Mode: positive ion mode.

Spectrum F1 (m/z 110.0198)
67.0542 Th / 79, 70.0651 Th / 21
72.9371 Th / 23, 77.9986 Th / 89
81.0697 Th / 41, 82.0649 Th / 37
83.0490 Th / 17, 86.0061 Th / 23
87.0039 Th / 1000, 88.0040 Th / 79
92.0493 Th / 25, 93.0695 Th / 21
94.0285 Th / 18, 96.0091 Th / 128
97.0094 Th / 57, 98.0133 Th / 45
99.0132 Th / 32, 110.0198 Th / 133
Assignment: Likely magnesium adduct ion: MgC2H4N3O+. This scan alone may not settle the call. Observed at 7.3 min.

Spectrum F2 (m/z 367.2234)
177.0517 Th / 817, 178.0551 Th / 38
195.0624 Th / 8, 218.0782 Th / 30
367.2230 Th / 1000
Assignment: Ion formula probably C22H32NaO3+. Class: Prenol lipids. Observed at 7.4 min.
Structure candidates for C22H32O3 [M+Na]+, most likely first: Tricycloalternarene 4a, COC1CCC(=O)C2=C1OC1(C)CC=C(C(C)CCC=C(C)C)C1C2: 0.19 | Tricycloalternarene 4b, COC1CCC2=C(CC3C(C(C)CCC=C(C)C)=CCC3(C)O2)C1=O: 0.16 | something else: 0.65
Annotated peaks: 177.0517 = C8H10NaO3+ (C14H22 lost) | 367.2230 = C22H32NaO3+ precursor

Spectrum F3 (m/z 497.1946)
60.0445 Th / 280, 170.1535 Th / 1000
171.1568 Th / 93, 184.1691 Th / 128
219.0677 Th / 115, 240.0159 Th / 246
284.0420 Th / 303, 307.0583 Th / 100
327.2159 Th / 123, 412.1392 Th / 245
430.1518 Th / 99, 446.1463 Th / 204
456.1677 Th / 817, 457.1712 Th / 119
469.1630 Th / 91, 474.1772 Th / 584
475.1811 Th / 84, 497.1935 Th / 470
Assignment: Low-mass fragments fit 170.1535 C10H20NO+, 60.0445 C2H6NO+. Observed at 7.4 min.

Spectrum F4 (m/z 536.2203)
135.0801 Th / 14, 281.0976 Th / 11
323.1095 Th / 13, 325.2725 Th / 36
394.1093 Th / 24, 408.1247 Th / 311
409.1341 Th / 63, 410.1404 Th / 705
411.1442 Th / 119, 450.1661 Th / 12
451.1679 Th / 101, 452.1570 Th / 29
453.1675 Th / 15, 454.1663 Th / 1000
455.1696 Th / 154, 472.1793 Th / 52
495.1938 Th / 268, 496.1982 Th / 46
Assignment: Tentative formulas, best first: C29H34N3O5S+ (80% of fragment height). Observed at 7.4 min.

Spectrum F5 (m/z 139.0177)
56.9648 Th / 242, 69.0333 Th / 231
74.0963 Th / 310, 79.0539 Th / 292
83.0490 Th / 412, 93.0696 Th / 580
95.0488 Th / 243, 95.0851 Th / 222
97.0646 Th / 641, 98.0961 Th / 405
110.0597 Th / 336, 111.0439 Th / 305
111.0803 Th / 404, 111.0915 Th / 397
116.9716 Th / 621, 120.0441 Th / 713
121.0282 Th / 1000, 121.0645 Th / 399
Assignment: Not annotated. Observed at 7.4 min.

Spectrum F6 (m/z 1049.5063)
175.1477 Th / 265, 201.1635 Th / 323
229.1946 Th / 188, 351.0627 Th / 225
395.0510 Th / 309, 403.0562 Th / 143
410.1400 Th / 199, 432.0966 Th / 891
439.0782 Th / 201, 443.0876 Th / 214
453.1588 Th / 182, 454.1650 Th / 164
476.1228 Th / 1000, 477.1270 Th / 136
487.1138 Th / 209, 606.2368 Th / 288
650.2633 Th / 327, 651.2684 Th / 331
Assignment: Unassigned. Observed at 7.3 min.

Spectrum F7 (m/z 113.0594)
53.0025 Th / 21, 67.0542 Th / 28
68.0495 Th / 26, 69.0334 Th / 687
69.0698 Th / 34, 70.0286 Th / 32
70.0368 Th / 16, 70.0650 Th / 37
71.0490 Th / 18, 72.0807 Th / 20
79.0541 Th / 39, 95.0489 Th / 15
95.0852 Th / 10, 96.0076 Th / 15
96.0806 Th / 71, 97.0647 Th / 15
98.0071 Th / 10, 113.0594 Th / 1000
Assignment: [M+H-H2O]+ of C6H10O3; best candidate, uncertain: (Hydroxyethyl)methacrylate, C=C(C)C(=O)OCCO. Observed at 7.4 min.
Structure candidates for C6H10O3 [M+H-H2O]+, most likely first: (Hydroxyethyl)methacrylate, C=C(C)C(=O)OCCO: 0.67 | something else: 0.33
Annotated peaks: 67.0542 = C5H7+ (CH2O2 lost) | 69.0334 = C4H5O+ (C2H4O lost) | 69.0698 = C5H9+ (CO2 lost) | 113.0594 = C6H9O2+ precursor

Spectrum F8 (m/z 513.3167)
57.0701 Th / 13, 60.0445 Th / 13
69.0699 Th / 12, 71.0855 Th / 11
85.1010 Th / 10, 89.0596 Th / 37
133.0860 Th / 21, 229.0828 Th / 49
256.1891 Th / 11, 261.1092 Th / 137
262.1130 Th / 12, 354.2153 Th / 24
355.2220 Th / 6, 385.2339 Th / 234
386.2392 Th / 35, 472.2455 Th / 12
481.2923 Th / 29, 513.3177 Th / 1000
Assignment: Ion formula probably C29H46NaO6+. Observed at 7.4 min.
Annotated peaks: 57.0701 = C4H9+ | 69.0699 = C5H9+ | 71.0855 = C5H11+ | 85.1010 = C6H13+ | 229.0828 = C12H14NaO3+ | 261.1092 = C13H18NaO4+ | 354.2153 = C21H31NaO3+• | 385.2339 = C22H34NaO4+ (C7H12O2 lost) | 481.2923 = C28H42NaO5+ (CH4O lost) | 513.3177 = C29H46NaO6+ precursor

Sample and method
Organism or sample type: Alternaria
Instrument: Q Exactive
Method: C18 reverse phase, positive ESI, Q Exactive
Time: 3 weeks
Extract: ethyl acetate
Material: fungal culture extract
Study: Chemical and Genetic Fungal Diversity
MassIVE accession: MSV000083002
